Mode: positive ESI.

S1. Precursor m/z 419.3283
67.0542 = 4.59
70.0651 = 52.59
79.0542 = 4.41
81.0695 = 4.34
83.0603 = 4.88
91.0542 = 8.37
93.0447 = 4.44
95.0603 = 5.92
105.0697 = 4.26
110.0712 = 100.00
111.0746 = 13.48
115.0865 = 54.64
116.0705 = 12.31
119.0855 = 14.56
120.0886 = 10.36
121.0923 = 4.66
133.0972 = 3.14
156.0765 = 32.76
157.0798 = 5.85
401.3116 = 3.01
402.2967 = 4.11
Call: Likely formula C25H42N2O3 ([M+H]+, ion C25H43N2O3+). tR 399 s.

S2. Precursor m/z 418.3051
83.0602 = 7.38 [C4H7N2+]
91.0542 = 3.97
91.0670 = 3.88
93.0446 = 4.10 [C5H5N2+]
95.0602 = 4.89 [C5H7N2+]
110.0712 = 100.00 [C5H8N3+]
119.0855 = 57.28 [C9H11+]
120.0888 = 42.94
121.0922 = 12.13
156.0767 = 38.92 [C6H10N3O2+]
372.2998 = 3.70
418.3054 = 32.20 [C24H40N3O3+ (precursor)]
Call: A weak lead: FA 18:2 amide of histidine, C24H39N3O3, [M+H]+. tR 399 s.

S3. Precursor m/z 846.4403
56.0499 = 14.50 [C3H6N+]
60.0447 = 8.03 [C2H6NO+]
69.0336 = 6.94 [C4H5O+]
70.0651 = 100.00 [C4H8N+]
72.0807 = 25.10 [C4H10N+]
74.0602 = 7.93 [C3H8NO+]
83.0604 = 9.36
84.0443 = 38.82 [C4H6NO+]
84.0806 = 54.39 [C5H10N+]
86.0963 = 56.49 [C5H12N+]
101.0712 = 5.75
102.0550 = 8.75 [C4H8NO2+]
107.0856 = 16.24 [C8H11+]
110.0712 = 39.16
119.0854 = 77.83 [C9H11+]
120.0809 = 19.56
129.1023 = 37.30
130.0655 = 13.78 [C9H8N+]
135.0806 = 22.42 [C9H11O+]
136.0760 = 13.64 [C8H10NO+]
159.0922 = 6.70
415.2119 = 20.72 [C24H31O6+]
Call: Tentative composition C48H64NO12+. Another ion of the same compound would help confirm this. tR 399 s.

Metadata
Sample origin: Mus musculus
MS platform: Q Exactive
Preparation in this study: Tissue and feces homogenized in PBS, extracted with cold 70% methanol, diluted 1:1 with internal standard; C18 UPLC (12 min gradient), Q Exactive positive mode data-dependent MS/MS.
Run details: extract: 70% methanol; material: liver
Data set: BAAT knockout mouse metabolome
Tags: Mouse, bile acid, BAAT
Accession: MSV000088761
